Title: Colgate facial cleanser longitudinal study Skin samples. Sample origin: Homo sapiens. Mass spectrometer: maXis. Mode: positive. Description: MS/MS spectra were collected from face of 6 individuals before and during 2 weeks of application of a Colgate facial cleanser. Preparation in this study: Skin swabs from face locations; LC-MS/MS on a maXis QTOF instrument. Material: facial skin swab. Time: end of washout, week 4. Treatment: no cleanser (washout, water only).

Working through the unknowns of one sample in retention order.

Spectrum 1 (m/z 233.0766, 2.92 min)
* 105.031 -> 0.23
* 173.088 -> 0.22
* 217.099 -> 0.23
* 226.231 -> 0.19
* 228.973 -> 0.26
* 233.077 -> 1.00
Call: Ion formula probably C11H14NaO4+. This ion alone may not settle the call.

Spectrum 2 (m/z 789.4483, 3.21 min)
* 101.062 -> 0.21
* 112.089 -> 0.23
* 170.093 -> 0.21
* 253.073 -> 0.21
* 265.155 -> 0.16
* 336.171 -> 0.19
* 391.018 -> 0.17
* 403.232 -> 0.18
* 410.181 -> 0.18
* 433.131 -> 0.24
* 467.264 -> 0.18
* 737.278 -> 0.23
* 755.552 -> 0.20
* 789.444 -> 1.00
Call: Ion formula probably C34H70NaO18+. This ion alone may not settle the call.

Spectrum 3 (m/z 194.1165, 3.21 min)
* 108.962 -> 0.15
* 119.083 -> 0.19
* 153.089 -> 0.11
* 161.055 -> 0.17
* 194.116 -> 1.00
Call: Ion formula probably C11H16NO2+.

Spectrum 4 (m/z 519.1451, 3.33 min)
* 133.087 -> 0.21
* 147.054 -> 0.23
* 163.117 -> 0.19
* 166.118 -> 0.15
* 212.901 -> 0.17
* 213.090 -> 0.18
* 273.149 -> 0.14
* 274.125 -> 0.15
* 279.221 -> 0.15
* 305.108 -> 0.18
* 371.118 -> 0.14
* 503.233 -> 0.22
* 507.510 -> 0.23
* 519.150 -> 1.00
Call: Composition C23H28NaO12+; not identified further. This ion alone may not settle the call. Much of the strong signal is not assigned to this ion.

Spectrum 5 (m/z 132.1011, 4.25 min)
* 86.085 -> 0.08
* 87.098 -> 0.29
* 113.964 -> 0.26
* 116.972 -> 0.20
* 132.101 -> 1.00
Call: Ion formula probably C6H14NO2+.

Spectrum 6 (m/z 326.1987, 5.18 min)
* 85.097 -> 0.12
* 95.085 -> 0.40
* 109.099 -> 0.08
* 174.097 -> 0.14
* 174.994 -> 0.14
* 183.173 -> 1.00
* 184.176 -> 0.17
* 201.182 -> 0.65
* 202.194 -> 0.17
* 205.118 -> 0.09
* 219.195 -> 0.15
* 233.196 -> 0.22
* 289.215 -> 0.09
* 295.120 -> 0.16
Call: Ion formula probably C14H32NO5S+. This ion alone may not settle the call. Estimated probability 0.78.
Assigned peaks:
  m/z 95.085 C7H11+
  m/z 183.173 C12H23O+
  m/z 219.195 C12H27O3+

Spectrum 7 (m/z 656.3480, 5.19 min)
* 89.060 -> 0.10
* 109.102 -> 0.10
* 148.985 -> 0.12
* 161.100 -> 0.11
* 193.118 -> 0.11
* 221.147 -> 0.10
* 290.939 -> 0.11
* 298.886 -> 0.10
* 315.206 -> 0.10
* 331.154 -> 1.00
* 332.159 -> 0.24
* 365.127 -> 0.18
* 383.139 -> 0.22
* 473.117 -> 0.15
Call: Ion formula probably C28H59NNaO10S2+. This ion alone may not settle the call. Estimated probability 0.83.
Assigned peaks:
  m/z 89.060 C4H9O2+
  m/z 109.102 C8H13+
  m/z 161.100 C8H17OS+

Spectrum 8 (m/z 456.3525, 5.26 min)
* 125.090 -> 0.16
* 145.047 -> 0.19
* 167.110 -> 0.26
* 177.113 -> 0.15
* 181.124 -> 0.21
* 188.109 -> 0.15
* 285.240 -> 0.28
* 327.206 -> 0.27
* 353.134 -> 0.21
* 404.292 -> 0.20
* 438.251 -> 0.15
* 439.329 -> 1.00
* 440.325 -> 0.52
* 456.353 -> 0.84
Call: No confident match or formula.

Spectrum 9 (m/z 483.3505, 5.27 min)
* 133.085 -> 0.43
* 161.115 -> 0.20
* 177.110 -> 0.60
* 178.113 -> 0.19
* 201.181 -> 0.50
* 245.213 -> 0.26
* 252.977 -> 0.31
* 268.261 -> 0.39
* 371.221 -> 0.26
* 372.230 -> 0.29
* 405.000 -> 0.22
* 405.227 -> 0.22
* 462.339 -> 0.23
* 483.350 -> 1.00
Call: Composition C24H51O9+; not identified further. This scan alone may not settle the call. Much of the strong signal is not assigned to this ion.

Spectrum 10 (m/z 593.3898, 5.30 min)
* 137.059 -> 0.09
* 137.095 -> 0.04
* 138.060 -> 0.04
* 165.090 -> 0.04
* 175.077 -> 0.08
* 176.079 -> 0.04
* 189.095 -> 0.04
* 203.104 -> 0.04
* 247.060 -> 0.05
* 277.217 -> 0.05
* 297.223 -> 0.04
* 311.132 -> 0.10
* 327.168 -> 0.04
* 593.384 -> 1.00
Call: No confident match or formula.

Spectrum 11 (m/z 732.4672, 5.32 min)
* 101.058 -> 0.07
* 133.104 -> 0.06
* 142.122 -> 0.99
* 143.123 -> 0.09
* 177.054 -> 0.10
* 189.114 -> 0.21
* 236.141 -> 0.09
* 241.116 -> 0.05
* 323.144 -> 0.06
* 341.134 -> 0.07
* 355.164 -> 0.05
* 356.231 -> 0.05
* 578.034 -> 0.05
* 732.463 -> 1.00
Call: [M+H]+ of C41H65NO10; probably Spinosyn A, CCC1CCCC(OC2CCC(N(C)C)C(C)O2)C(C)C(=O)C2=CC3C(C=CC4CC(OC5OC(C)C(OC)C(OC)C5OC)CC43)C2CC(=O)O1 or a near isomer. Class: Organooxygen compounds. Estimated probability 0.77.
Assigned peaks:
  m/z 101.058 C5H9O2+
  m/z 142.122 C8H16NO+
  m/z 177.054 C10H9O3+
  m/z 323.144 C24H19O+
  m/z 341.134 C27H17+
  m/z 732.463 C41H66NO10+ (precursor)
Ranked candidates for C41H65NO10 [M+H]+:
  77% Spinosyn A, CCC1CCCC(OC2CCC(N(C)C)C(C)O2)C(C)C(=O)C2=CC3C(C=CC4CC(OC5OC(C)C(OC)C(OC)C5OC)CC43)C2CC(=O)O1
  5% Spinosyn L, CCC1CCCC(OC2CCC(N(C)C)C(C)O2)C(C)C(=O)C2=CC3C(C=C(C)C4CC(OC5OC(C)C(OC)C(O)C5OC)CC43)C2CC(=O)O1
  18% other

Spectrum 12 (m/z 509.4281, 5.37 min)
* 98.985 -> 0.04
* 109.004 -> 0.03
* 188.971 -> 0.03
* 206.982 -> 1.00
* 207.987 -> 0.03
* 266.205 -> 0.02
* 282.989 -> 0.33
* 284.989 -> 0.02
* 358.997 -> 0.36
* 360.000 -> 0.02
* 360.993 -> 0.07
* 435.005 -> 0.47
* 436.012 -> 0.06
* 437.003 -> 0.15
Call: Ion formula probably C28H58N2NaO4+. This ion alone may not settle the call. Much of the strong signal is not assigned to this ion.

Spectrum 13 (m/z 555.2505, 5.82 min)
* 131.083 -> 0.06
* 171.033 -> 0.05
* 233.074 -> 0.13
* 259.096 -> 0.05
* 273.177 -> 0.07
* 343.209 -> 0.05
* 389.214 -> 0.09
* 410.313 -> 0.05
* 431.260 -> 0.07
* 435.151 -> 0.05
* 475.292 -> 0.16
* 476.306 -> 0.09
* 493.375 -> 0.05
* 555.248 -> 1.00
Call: Precursor loses SO3 to 475.292.

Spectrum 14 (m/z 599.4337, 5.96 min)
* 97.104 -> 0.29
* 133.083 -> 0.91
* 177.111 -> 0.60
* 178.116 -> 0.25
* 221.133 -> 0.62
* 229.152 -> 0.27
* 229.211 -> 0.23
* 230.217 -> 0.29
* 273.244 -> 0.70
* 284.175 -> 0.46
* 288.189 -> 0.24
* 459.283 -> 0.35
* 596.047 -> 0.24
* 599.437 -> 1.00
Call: Likely formula C30H62O11 ([M+H]+, ion C30H63O11+). Much of the strong signal is not assigned to this ion.

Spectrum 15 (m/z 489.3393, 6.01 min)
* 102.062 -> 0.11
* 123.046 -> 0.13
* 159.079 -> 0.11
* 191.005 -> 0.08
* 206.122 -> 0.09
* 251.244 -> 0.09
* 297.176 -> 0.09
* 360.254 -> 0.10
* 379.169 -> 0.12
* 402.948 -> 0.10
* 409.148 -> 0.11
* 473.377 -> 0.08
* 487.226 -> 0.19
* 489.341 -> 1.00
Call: Ion formula probably C24H50NaO8+. This ion alone may not settle the call.

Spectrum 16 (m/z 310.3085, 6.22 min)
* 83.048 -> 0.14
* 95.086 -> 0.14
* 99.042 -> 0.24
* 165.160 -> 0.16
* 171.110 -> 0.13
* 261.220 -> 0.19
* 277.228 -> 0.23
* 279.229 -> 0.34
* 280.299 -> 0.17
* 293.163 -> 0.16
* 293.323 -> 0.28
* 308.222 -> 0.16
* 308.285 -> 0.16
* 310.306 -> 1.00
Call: Precursor loses CH2O to 280.299. Small ions: 95.086 C7H11+.

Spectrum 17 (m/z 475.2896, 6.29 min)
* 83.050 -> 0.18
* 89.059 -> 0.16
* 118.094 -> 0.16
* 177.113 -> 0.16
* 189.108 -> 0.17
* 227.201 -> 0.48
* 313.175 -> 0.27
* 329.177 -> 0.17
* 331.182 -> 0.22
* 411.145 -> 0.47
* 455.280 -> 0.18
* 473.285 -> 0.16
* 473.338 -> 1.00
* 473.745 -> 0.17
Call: Small ions: 89.059 C4H9O2+.

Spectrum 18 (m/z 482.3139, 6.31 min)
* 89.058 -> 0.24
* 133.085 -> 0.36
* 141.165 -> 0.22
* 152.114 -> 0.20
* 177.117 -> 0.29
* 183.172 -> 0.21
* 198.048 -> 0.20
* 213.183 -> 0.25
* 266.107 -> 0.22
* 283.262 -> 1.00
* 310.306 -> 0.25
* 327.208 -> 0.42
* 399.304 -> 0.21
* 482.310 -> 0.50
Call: Small ions: 141.165 C10H21+.

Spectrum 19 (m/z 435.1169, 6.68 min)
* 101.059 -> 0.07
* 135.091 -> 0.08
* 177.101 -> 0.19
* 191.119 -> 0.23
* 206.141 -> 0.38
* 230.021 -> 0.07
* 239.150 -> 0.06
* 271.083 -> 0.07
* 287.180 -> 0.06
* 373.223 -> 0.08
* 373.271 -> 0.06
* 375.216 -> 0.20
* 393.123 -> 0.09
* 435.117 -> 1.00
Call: [M+H]+ of C18H19ClN6O5, probably CCN(CC)c1ccc(N=Nc2c(Cl)cc([N+](=O)[O-])cc2[N+](=O)[O-])c(NC(C)=O)c1.

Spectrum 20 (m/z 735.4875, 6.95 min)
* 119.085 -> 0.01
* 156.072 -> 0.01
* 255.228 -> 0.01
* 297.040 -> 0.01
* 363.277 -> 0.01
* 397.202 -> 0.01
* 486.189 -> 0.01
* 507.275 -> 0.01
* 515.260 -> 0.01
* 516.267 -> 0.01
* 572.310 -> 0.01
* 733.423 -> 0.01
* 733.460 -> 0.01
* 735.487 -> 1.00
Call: Ion formula probably C36H72NaO13+. This ion alone may not settle the call.

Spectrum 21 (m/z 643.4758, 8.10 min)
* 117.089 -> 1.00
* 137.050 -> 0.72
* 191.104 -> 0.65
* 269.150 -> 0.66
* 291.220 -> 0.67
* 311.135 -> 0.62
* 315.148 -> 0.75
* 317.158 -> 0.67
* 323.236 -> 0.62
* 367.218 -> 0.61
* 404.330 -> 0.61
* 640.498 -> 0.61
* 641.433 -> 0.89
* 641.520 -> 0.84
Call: Ion formula probably C36H67O9+. This scan alone may not settle the call.

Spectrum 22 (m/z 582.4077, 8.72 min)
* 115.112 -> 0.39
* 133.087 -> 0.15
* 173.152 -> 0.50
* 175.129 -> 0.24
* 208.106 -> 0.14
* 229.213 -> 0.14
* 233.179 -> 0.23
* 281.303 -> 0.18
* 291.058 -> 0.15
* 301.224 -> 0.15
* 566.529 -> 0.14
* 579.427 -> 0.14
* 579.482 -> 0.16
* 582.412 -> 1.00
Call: Not annotated.

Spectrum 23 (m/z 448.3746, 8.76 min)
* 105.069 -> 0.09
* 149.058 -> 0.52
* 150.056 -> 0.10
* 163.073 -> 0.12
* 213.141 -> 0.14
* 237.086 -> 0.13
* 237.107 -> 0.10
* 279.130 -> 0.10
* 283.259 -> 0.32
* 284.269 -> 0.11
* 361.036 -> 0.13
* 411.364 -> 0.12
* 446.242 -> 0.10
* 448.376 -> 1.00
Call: Composition C26H51NNaO3+; not identified further. This ion alone may not settle the call.

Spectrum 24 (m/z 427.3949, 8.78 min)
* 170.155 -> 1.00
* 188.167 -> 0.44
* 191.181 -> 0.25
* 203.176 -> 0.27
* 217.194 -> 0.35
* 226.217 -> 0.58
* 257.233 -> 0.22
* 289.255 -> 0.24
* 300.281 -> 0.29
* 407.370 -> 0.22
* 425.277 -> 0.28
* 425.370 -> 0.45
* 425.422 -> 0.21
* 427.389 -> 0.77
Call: Small ions: 170.155 C10H20NO+.

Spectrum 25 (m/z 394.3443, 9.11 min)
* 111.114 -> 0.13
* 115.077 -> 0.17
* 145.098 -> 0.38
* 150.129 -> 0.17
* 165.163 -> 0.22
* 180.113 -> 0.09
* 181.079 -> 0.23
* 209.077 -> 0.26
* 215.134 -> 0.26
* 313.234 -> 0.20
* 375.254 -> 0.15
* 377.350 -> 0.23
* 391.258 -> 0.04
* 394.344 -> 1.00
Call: Ion formula probably C28H44N+. May be an in-source fragment.

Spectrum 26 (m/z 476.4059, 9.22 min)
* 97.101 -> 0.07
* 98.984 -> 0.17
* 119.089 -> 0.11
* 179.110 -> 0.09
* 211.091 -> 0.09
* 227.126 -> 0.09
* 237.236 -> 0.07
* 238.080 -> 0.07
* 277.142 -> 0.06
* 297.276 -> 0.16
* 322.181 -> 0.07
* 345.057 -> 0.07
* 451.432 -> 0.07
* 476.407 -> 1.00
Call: Ion formula probably C28H55NNaO3+. This ion alone may not settle the call.

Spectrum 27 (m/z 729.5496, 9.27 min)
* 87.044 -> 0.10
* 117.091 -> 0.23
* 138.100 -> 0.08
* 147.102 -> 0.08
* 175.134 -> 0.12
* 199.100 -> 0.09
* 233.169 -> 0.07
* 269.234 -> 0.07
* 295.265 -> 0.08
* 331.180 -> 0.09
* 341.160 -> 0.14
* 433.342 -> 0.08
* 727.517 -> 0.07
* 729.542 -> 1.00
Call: Small ions: 87.044 C4H7O2+.

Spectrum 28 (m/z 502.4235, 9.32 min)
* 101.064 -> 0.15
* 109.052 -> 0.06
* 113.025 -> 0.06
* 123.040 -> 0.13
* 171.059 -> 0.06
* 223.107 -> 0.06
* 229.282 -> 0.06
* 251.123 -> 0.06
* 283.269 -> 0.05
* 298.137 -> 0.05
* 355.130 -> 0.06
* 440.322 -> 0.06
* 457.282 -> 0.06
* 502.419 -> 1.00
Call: Ion formula probably C30H57NNaO3+. This ion alone may not settle the call.

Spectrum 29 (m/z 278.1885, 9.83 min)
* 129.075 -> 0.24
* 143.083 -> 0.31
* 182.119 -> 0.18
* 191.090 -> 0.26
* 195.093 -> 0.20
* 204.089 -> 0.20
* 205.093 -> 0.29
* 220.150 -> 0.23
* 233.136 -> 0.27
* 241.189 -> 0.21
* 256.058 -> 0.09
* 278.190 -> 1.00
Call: Ion formula probably C20H24N+. This scan alone may not settle the call. Much of the strong signal is not assigned to this ion.
